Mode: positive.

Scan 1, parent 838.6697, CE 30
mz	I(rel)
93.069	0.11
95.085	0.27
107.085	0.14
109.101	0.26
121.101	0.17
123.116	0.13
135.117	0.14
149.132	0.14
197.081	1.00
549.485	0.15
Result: Best ion formula, uncertain: C49H93NO7P+. This ion alone may not settle the call. Observed at 19.4 min.
Peak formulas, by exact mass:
m/z 93.069 C7H9+
m/z 95.085 C7H11+
m/z 107.085 C8H11+
m/z 109.101 C8H13+
m/z 121.101 C9H13+
m/z 123.116 C9H15+
m/z 135.117 C10H15+
m/z 149.132 C11H17+
m/z 197.081 C10H13O4+

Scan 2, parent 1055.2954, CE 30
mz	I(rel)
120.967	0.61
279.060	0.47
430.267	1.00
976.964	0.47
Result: Likely siloxane background ion. This scan alone may not settle the call. Observed at 19.5 min.

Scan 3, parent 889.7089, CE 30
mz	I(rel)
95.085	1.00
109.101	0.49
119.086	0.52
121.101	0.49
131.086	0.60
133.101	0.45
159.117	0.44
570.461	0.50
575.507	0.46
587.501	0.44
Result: The ion is C57H94NO6+. Class: Glycerolipids. What was isolated is the M+1 isotope of that ion. Observed at 19.5 min.

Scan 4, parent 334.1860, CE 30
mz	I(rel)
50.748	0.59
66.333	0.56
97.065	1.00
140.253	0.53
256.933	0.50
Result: Best ion formula, uncertain: C15H28NO7+. This scan alone may not settle the call. Much of the strong signal is not assigned to this ion. Observed at 19.4 min.

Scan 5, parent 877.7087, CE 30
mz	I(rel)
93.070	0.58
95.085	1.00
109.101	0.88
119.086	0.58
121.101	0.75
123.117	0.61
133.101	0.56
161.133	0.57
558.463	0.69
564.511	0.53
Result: Best ion formula, uncertain: C56H94NO6+. What was isolated is the M+1 isotope of that ion. Observed at 19.5 min.

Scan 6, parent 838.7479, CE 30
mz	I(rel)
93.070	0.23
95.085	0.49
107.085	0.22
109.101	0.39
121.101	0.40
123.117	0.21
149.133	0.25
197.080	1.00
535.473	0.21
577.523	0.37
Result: Small ions: 149.133 C11H17+, 123.117 C9H15+, 121.101 C9H13+, 109.101 C8H13+, 107.085 C8H11+, 95.085 C7H11+, 93.070 C7H9+. The spectrum may be mixed. Observed at 19.5 min.

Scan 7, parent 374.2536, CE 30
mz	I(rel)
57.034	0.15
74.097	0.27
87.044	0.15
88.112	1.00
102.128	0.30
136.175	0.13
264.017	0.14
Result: Best ion formula, uncertain: C19H36NO6+. The spectrum may be mixed. Observed at 19.5 min.
Peak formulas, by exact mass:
m/z 57.034 C3H5O+
m/z 74.097 C4H12N+
m/z 87.044 C4H7O2+
m/z 88.112 C5H14N+
m/z 102.128 C6H16N+

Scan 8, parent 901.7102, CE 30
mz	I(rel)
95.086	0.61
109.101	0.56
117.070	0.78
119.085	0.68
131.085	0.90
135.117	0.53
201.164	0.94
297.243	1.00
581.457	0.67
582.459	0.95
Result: Best ion formula, uncertain: C58H94NO6+. Observed at 19.4 min.

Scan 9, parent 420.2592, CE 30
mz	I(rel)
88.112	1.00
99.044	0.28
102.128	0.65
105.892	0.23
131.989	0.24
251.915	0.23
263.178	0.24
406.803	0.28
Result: Best ion formula, uncertain: C20H38NO8+. Observed at 19.5 min.
Peak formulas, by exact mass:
m/z 88.112 C5H14N+
m/z 99.044 C5H7O2+
m/z 102.128 C6H16N+

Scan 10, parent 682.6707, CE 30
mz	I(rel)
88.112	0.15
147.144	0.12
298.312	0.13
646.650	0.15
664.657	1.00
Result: The ion is C43H88NO4+. Observed at 19.5 min.

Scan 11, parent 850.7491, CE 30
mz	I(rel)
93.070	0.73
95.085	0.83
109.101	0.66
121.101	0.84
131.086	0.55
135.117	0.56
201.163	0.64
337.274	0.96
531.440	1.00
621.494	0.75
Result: Small ions: 135.117 C10H15+, 131.086 C10H11+, 121.101 C9H13+, 109.101 C8H13+, 95.085 C7H11+, 93.070 C7H9+. The spectrum may be mixed. Observed at 19.5 min.

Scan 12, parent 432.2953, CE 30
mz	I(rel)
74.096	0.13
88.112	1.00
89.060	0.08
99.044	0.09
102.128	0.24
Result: Best ion formula, uncertain: C22H42NO7+. This scan alone may not settle the call. Observed at 19.4 min.
Peak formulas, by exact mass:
m/z 74.096 C4H12N+
m/z 88.112 C5H14N+
m/z 89.060 C4H9O2+
m/z 99.044 C5H7O2+
m/z 102.128 C6H16N+

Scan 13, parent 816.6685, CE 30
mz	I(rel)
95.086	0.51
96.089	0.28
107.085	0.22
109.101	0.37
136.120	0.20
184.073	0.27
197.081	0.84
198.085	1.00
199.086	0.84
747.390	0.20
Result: Small ions: 109.101 C8H13+, 107.085 C8H11+, 95.086 C7H11+. Observed at 19.4 min.

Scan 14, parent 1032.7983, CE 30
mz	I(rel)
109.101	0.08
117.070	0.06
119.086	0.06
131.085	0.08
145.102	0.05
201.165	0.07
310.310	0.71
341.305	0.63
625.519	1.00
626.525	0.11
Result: C61H111NO9P+; most likely C61H110NO9P as [M+H]+. No structure assigned. Class: Glycerophospholipids. Observed at 19.5 min.
Peak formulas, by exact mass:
m/z 109.101 C8H13+
m/z 117.070 C9H9+
m/z 119.086 C9H11+
m/z 131.085 C10H11+
m/z 145.102 C11H13+
m/z 310.310 C20H40NO+
m/z 341.305 C21H41O3+
m/z 625.519 C41H69O4+
Structure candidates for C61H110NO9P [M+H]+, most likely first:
CCC=CCC=CCC=CCC=CCC=CCCCC(=O)OC(COC(=O)CCCCCCCCCCCCCCCCC)COP(=O)(O)OCCNC(=O)CCCCCCCCCCCCCCCCC (0.27)
CCC=CCC=CCC=CCC=CCC=CCCCC(=O)OCC(COP(=O)(O)OCCNC(=O)CCCCCCCCCCCCCCCCC)OC(=O)CCCCCCCCCCCCCCCCC (0.23)
not listed (0.50)

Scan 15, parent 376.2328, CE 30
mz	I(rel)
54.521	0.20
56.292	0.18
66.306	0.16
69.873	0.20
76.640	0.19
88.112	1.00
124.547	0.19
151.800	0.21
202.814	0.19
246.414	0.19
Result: Best ion formula, uncertain: C18H34NO7+. This scan alone may not settle the call. Much of the strong signal is not assigned to this ion. Observed at 19.5 min.

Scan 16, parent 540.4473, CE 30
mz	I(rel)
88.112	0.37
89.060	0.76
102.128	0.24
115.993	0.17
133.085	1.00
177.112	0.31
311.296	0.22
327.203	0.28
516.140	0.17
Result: Best ion formula, uncertain: C28H62NO8+. Class: Organooxygen compounds. The spectrum may be mixed. Observed at 19.5 min.

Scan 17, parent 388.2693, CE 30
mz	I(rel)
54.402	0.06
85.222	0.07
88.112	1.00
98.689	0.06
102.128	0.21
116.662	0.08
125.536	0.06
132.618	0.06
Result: Best ion formula, uncertain: C20H38NO6+. This scan alone may not settle the call. Observed at 19.5 min.
Peak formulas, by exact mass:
m/z 88.112 C5H14N+
m/z 102.128 C6H16N+
Structure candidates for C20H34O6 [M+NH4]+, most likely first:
TXB2, CCCCCC(O)C=CC1OC(O)CC(O)C1CC=CCCCC(=O)O (0.10)
not listed (0.90)

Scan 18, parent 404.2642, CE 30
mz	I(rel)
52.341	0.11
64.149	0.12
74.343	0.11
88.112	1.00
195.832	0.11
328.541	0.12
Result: Best ion formula, uncertain: C20H38NO7+. This scan alone may not settle the call. Observed at 19.5 min.
Peak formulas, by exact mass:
m/z 88.112 C5H14N+

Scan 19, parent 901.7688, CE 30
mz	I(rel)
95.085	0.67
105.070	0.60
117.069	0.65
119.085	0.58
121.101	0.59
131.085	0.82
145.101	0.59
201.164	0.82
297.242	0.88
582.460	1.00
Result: The ion is C56H102NO7+. Class: Glycerolipids. What was isolated is the M+1 isotope of that ion. The spectrum may be mixed. Observed at 19.4 min.

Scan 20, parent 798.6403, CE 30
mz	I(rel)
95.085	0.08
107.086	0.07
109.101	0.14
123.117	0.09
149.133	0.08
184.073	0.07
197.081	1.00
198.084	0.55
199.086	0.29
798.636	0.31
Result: Small ions: 123.117 C9H15+, 109.101 C8H13+, 107.086 C8H11+, 95.085 C7H11+. Observed at 19.5 min.

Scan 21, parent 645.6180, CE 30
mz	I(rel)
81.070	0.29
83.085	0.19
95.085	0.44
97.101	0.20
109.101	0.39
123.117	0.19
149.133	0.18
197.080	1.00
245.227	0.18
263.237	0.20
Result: Best ion formula, uncertain: C43H81O3+. This ion alone may not settle the call. The spectrum may be mixed. Observed at 19.5 min.
Peak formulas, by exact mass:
m/z 81.070 C6H9+
m/z 83.085 C6H11+
m/z 95.085 C7H11+
m/z 97.101 C7H13+
m/z 109.101 C8H13+
m/z 123.117 C9H15+
m/z 149.133 C11H17+
m/z 245.227 C18H29+

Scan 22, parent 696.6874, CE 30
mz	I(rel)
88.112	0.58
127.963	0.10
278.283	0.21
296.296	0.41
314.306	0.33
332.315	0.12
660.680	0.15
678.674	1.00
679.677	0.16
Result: A weak lead: Cer 44:0;O3, C44H89NO4, [M+H]+. Observed at 19.5 min.
Peak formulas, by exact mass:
m/z 88.112 C5H14N+
m/z 278.283 C19H36N+
m/z 314.306 C19H40NO2+
m/z 332.315 C19H42NO3+
m/z 678.674 C44H88NO3+ (loss of H2O)

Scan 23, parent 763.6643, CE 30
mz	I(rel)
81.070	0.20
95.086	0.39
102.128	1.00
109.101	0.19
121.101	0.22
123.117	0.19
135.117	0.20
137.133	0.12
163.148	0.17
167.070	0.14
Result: The ion is C47H88NO6+. Class: Glycerolipids. What was isolated is the M+1 isotope of that ion. Observed at 19.4 min.

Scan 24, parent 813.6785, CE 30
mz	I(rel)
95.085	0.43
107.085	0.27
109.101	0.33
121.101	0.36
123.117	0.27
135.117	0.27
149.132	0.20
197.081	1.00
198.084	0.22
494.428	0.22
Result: Best ion formula, uncertain: C51H90NO6+. The spectrum may be mixed. Observed at 19.5 min.

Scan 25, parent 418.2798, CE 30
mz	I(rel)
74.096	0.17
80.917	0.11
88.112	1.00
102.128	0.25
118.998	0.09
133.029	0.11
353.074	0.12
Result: Best ion formula, uncertain: C21H40NO7+. This scan alone may not settle the call. Observed at 19.5 min.
Peak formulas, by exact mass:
m/z 74.096 C4H12N+
m/z 88.112 C5H14N+
m/z 102.128 C6H16N+
m/z 118.998 C3H3O5+

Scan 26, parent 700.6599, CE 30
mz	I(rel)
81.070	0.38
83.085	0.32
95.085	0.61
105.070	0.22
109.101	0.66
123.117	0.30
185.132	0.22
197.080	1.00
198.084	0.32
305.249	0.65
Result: Small ions: 123.117 C9H15+, 109.101 C8H13+, 95.085 C7H11+, 83.085 C6H11+, 81.070 C6H9+. Observed at 19.4 min.

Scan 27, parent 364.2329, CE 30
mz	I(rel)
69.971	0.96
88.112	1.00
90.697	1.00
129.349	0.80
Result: Best ion formula, uncertain: C17H34NO7+. This ion alone may not settle the call. Much of the strong signal is not assigned to this ion. Observed at 19.5 min.

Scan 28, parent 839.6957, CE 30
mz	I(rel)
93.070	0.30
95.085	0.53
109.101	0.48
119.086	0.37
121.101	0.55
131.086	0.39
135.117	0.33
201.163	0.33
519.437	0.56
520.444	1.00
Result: The ion is C53H92NO6+. Class: Glycerolipids. What was isolated is the M+1 isotope of that ion. Observed at 19.5 min.

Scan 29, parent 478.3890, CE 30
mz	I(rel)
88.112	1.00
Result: The ion is C29H52NO4+. Class: Steroids and steroid derivatives. Observed at 19.5 min.
Peak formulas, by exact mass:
m/z 88.112 C5H14N+

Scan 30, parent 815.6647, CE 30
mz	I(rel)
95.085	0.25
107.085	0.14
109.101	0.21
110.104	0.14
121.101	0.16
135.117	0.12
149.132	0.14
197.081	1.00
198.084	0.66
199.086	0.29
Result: Small ions: 149.132 C11H17+, 135.117 C10H15+, 121.101 C9H13+, 109.101 C8H13+, 107.085 C8H11+, 95.085 C7H11+. Observed at 19.4 min.

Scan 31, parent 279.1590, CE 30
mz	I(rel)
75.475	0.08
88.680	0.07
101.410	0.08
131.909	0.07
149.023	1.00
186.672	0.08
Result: C16H23O4+; most likely C16H22O4 as [M+H]+. No structure assigned. Class: Benzene and substituted derivatives. This scan alone may not settle the call. Observed at 19.5 min.
Peak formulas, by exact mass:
m/z 149.023 C8H5O3+ (loss of C8H18O)
Structure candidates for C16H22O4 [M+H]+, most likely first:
Dibutyl phthalate, CCCCOC(=O)c1ccccc1C(=O)OCCCC (0.29)
Diisobutyl phthalate, CC(C)COC(=O)c1ccccc1C(=O)OCC(C)C (0.14)
Octyl hydrogen phthalate, CCCCCCCCOC(=O)c1ccccc1C(=O)O (0.04)
not listed (0.53)

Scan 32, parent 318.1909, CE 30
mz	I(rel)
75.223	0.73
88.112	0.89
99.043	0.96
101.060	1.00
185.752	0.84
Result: The ion is C15H28NO6+. This scan alone may not settle the call. Observed at 19.5 min.
Peak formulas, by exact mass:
m/z 88.112 C5H14N+
m/z 99.043 C5H7O2+
m/z 101.060 C5H9O2+

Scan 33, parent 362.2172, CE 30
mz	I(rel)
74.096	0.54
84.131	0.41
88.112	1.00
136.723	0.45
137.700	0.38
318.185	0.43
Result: Best ion formula, uncertain: C17H32NO7+. This scan alone may not settle the call. Much of the strong signal is not assigned to this ion. Observed at 19.5 min.

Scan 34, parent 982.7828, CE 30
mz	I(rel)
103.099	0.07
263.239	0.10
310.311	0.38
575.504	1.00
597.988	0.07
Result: Best ion formula, uncertain: C57H109NO9P+. Observed at 19.5 min.
Peak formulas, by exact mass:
m/z 575.504 C37H67O4+

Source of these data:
Organism: Caenorhabditis elegans
MS platform: Thermo Orbitrap ID-X Tribrid
Study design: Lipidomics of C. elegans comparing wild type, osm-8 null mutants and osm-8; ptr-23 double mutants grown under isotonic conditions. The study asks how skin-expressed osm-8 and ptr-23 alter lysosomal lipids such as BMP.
Method: positive mode lipidomics, C18
Material: whole worms (day 1 adults)
Medium: NGM plates with OP50, 51 mM NaCl
Genotype: wild type
Time: day 1 adult
Data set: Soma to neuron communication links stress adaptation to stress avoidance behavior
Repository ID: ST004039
